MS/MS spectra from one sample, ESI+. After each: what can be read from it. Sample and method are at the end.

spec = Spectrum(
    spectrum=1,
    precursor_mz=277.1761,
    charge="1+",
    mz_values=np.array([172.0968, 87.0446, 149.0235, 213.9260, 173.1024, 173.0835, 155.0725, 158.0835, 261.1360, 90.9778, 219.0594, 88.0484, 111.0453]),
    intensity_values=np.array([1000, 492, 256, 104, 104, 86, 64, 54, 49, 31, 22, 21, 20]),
    ion=["C8H14NO3+", "C4H7O2+", "C8H5O3+", "", "", "", "", "", "", "", "", "", ""]
)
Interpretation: Tentative composition C12H25N2O5+. (p = 0.90). tR 4.4 min.

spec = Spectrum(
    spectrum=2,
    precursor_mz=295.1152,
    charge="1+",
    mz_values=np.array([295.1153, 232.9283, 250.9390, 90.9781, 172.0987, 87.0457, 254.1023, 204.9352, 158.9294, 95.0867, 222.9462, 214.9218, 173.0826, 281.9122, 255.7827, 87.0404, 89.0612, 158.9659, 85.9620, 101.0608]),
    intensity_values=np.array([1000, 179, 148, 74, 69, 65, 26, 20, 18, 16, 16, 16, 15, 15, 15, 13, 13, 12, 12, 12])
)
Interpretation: Tentative composition C13H20NaO6+. This ion alone may not settle the call. tR 4.4 min.

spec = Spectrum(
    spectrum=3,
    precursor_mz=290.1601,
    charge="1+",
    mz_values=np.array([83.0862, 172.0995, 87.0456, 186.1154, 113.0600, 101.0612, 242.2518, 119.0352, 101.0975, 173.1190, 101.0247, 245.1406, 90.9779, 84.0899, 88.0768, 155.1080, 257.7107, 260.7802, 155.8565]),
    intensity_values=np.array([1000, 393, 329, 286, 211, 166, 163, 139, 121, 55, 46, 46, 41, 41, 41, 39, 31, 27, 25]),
    ion=["C6H11+", "", "", "", "C6H9O2+", "", "", "C4H7O4+", "C6H13O+", "C9H17O3+", "C4H5O3+", "C12H21O5+ (CH3NO lost)", "", "", "", "", "", "", ""]
)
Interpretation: Tentative composition C13H24NO6+. The call may need more than this one scan. (p = 0.57). tR 4.4 min.

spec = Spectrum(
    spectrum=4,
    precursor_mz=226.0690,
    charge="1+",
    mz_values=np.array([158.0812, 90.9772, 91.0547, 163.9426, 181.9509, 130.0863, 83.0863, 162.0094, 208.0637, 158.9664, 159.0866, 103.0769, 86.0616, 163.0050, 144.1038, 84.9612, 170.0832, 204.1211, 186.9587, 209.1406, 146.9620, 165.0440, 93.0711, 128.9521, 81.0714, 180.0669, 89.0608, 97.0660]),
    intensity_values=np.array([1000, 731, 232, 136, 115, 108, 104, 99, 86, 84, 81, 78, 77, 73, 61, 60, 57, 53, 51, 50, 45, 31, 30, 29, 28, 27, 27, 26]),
    ion=["", "", "C7H7+", "", "", "", "", "", "", "", "", "", "", "", "", "", "", "", "", "", "", "", "", "", "", "", "", ""]
)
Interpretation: Tentative composition C10H12NO5+. (p = 0.73). tR 4.4 min.

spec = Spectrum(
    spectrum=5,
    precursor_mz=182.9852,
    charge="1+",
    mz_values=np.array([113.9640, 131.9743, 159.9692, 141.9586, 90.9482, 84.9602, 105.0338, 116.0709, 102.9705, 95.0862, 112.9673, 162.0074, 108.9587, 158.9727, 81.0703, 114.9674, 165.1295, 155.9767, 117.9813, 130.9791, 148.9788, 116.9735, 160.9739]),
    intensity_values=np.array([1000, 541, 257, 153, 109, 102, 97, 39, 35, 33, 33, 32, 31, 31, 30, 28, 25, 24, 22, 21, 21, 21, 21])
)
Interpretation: Likely inorganic or metal-containing ion. (p = 0.80). tR 4.5 min.

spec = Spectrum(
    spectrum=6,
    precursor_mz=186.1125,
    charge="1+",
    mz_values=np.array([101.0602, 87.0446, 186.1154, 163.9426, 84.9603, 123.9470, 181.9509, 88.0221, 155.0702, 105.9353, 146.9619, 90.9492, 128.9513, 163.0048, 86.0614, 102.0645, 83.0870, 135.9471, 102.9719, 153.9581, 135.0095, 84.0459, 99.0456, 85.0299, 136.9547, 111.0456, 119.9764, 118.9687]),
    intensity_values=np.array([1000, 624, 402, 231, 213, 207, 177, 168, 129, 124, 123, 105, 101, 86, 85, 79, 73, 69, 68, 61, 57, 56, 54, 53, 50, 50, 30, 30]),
    ion=["C5H9O2+ (C4H7NO lost)", "C4H7O2+ (C5H9NO lost)", "precursor", "", "", "", "", "", "C8H11O3+ (CH5N lost)", "", "", "", "", "", "C4H8NO+", "", "", "", "", "", "", "", "", "", "", "", "", ""]
)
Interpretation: Tentative composition C9H16NO3+. (p = 0.78). tR 4.5 min.

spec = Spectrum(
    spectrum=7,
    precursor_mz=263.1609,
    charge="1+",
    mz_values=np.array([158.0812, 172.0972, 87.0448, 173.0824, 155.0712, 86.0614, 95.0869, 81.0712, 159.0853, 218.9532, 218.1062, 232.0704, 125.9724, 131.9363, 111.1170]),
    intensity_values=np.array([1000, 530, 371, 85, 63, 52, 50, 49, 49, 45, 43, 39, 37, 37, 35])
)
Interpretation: Fragments with one fitting formula: 155.0712 C8H11O3+, 87.0448 C4H7O2+. Tentative formulas, best first: C11H23N2O5+ (62% of fragment height). tR 4.5 min.

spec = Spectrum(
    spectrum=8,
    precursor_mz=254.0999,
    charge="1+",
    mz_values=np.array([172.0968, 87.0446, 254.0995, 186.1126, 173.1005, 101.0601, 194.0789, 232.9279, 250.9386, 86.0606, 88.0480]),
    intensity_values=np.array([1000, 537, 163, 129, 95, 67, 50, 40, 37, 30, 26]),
    ion=["C8H14NO3+ (C2H3NaO2 lost)", "C4H7O2+", "precursor", "C9H16NO3+ (CHNaO2 lost)", "", "C5H9O2+", "C8H13NNaO3+ (C2H4O2 lost)", "", "", "", ""]
)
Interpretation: Tentatively 2-[acetyl(2-acetyloxyethyl)amino]ethyl acetate, CC(=O)OCCN(CCOC(C)=O)C(C)=O (C10H17NO5, [M+Na]+). Class: Carboxylic acids and derivatives. (p = 0.64). tR 4.5 min.
Candidates for C10H17NO5 [M+Na]+, with the chance of each: 0.64 2-[acetyl(2-acetyloxyethyl)amino]ethyl acetate, CC(=O)OCCN(CCOC(C)=O)C(C)=O | 0.36 other

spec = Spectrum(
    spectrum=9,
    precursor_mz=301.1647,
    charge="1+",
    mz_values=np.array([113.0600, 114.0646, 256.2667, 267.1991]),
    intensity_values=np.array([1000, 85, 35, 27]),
    ion=["C6H9O2+", "", "", ""]
)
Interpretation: Tentative composition C15H25O6+. (p = 0.53). tR 4.6 min.
Candidates for C15H24O6 [M+H]+, with the chance of each: 0.13 C=C(C)C(=O)OCCOCCCOCCOC(=O)C(=C)C | 0.08 2-[2-(2-prop-2-enoyloxypropoxy)propoxy]propyl prop-2-enoate, C=CC(=O)OCC(C)OCC(C)OCC(C)OC(=O)C=C | 0.03 3-[3-(3-prop-2-enoyloxypropoxy)propoxy]propyl prop-2-enoate, C=CC(=O)OCCCOCCCOCCCOC(=O)C=C | 0.76 other

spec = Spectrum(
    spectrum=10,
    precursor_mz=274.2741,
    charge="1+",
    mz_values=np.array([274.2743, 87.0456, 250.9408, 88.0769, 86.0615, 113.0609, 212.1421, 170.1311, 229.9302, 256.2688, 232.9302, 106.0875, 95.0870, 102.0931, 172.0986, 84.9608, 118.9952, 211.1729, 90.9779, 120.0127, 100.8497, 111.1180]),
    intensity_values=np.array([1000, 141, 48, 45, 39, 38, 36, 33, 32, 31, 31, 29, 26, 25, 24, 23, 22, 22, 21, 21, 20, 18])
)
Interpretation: Composition C16H36NO2+; not identified further. tR 4.6 min.

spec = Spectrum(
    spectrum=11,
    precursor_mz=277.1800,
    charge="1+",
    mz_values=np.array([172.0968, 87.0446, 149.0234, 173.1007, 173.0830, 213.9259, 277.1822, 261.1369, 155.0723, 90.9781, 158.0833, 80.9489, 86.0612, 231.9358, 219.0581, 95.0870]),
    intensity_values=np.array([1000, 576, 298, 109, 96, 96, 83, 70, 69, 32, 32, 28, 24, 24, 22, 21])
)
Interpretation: Tentative composition C17H25O3+. A better scan would help confirm this. Some main peaks are unassigned, so the spectrum may be mixed. tR 4.6 min.

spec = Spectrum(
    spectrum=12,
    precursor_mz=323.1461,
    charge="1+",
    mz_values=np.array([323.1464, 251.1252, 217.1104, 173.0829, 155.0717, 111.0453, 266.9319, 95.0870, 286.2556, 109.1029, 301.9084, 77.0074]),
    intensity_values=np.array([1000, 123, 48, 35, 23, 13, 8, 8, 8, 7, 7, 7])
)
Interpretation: Tentative composition C15H24NaO6+. A better scan would help confirm this. tR 4.7 min.

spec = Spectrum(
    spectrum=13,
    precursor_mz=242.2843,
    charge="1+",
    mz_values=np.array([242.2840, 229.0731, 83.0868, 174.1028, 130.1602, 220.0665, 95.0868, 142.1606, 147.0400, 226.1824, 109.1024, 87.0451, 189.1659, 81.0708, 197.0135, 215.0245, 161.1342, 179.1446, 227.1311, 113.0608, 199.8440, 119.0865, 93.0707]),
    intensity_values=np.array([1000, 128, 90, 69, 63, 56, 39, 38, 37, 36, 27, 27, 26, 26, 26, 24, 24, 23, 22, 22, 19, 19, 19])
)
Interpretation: Composition C16H36N+; not identified further. A better scan would help confirm this. tR 4.7 min.

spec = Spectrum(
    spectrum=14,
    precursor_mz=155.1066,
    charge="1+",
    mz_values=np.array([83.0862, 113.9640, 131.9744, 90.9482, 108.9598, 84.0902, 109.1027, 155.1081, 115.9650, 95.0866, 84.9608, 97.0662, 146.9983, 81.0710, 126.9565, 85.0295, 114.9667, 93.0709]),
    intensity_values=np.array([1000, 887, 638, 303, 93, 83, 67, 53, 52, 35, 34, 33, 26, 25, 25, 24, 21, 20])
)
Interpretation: Composition C9H15O2+; not identified further. Some main peaks are unassigned, so the spectrum may be mixed. tR 4.8 min.

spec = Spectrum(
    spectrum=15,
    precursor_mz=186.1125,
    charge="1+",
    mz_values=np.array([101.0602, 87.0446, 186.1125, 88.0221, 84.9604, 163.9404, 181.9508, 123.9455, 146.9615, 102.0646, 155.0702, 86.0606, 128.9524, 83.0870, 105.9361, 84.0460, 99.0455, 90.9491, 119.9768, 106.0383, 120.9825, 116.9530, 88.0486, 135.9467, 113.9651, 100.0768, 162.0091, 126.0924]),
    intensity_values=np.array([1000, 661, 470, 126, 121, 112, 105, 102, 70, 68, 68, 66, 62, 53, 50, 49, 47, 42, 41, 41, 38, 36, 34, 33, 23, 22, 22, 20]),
    ion=["C5H9O2+ (C4H7NO lost)", "C4H7O2+ (C5H9NO lost)", "precursor", "", "", "", "", "", "", "", "C8H11O3+ (CH5N lost)", "C4H8NO+", "", "", "", "", "", "", "", "", "", "", "", "", "", "", "", ""]
)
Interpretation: Tentative composition C9H16NO3+. (p = 0.78). tR 4.8 min.

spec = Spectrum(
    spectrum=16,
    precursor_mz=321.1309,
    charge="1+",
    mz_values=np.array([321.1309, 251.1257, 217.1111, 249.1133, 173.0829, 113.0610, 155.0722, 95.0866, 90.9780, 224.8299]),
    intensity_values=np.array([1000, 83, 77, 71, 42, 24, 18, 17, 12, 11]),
    ion=["precursor", "C12H20NaO4+ (C3H2O2 lost)", "", "C14H17O4+ (CH5NaO2 lost)", "", "C6H9O2+", "", "C7H11+", "", ""]
)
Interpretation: Tentative composition C15H22NaO6+. A better scan would help confirm this. (p = 0.69). tR 4.9 min.

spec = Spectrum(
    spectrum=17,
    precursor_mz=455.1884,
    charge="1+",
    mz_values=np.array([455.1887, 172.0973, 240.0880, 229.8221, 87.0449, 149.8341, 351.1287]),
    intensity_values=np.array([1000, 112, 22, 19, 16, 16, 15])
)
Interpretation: Tentative composition C20H32NaO10+. This ion alone may not settle the call. tR 4.9 min.

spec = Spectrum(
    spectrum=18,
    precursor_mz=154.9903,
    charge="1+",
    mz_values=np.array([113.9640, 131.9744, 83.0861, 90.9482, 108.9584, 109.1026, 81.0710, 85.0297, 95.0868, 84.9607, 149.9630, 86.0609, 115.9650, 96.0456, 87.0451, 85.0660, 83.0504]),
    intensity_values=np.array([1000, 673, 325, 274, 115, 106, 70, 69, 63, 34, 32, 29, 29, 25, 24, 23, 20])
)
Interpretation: Probably not a sample metabolite as such: iron adduct ion, FeC4H7N2O+. (p = 0.92). tR 4.9 min.

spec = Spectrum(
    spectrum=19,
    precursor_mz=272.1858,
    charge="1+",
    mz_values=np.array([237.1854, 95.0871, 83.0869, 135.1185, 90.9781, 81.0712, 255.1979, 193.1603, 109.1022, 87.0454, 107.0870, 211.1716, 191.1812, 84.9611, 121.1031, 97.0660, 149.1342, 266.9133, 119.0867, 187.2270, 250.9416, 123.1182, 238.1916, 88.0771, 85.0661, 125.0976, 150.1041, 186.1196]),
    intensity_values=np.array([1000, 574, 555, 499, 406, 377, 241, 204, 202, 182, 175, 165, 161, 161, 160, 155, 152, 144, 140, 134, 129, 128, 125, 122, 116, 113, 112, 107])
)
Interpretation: Tentative composition C14H26NO4+. A better scan would help confirm this. Some main peaks are unassigned, so the spectrum may be mixed. tR 4.9 min.

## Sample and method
Mass spectrometer: Q-Exactive
Sample: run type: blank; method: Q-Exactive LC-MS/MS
Dataset: 3D-Maize I
Repository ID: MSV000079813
